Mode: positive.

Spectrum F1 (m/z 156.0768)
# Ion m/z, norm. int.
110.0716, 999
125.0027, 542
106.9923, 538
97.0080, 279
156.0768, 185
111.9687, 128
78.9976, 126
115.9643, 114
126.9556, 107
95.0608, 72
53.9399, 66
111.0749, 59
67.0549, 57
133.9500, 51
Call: Best structure, with high confidence: histidine, NC(Cc1c[nH]cn1)C(=O)O (C6H9N3O2, [M+H]+). Some main peaks are unassigned, so the spectrum may be mixed. Retention time: 15 s.

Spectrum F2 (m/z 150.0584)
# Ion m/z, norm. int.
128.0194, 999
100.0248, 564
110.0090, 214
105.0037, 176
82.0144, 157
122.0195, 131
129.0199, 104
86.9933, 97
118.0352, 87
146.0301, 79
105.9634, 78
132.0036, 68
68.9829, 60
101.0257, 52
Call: Tentative composition C5H12NO2S+. Some main peaks are unassigned, so the spectrum may be mixed. Retention time: 21 s.

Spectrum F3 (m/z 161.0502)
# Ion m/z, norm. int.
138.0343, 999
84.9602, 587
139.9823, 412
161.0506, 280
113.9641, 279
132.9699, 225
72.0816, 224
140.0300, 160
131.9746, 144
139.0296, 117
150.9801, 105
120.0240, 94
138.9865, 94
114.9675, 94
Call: No annotation. Retention time: 190 s.

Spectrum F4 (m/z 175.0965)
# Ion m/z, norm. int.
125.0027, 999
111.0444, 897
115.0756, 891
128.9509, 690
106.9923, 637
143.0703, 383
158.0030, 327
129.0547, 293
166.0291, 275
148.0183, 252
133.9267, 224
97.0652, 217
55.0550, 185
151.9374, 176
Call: Tentative composition C8H15O4+. The call may need more than this one scan. Some main peaks are unassigned, so the spectrum may be mixed. Retention time: 196 s.

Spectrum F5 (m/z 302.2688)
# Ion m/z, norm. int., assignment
113.0599, 999, C6H9O2+ loss of C11H27NO
80.9485, 165, 
90.9772, 164, 
74.0971, 106, 
109.1016, 82, C8H13+ loss of C9H23NO3
95.0861, 70, C7H11+
184.9261, 67, 
291.1367, 63, 
250.0279, 62, 
127.0756, 57, C7H11O2+ loss of C10H25NO
57.0130, 50, 
53.0284, 43, 
Call: Likely formula C17H32O3 ([M+NH4]+, ion C17H36NO3+). A better scan would help confirm this. Retention time: 259 s.

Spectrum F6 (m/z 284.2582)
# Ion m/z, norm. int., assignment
80.9484, 999, 
81.0705, 433, C6H9+
95.0860, 363, C7H11+ loss of C10H23NO2
90.9772, 315, 
71.0862, 297, C5H11+
83.0861, 283, C6H11+
69.0706, 278, C5H9+
141.1275, 243, C9H17O+ loss of C8H17NO
109.1015, 226, C8H13+ loss of C9H21NO2
231.2106, 215, C17H27+ loss of 2 H2O + NH3
123.1171, 208, C9H15+ loss of C8H19NO2
57.0707, 204, C4H9+
67.0550, 195, C5H7+
249.2210, 167, C17H29O+ loss of H2O + NH3
Call: The ion is C17H34NO2+. Retention time: 321 s.

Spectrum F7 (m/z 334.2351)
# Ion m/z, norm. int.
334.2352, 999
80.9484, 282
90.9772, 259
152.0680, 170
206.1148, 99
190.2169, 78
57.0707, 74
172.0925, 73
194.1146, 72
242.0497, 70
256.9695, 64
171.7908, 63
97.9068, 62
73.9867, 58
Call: The ion is C18H33NNaO3+. This ion alone may not settle the call. Retention time: 336 s.

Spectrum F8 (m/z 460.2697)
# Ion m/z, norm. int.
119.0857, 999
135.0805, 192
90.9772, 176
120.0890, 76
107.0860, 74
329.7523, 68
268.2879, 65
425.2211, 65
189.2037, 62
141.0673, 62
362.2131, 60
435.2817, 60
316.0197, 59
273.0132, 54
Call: Tentative formulas, best first: C26H38NO6+ 0.31. Small ions: 135.0805 C9H11O+, 119.0857 C9H11+, 107.0860 C8H11+. Retention time: 402 s.

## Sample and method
Acquired on: Q Exactive
Study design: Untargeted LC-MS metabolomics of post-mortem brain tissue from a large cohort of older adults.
Run type: blank
Data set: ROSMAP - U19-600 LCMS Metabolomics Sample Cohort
Tags: brain
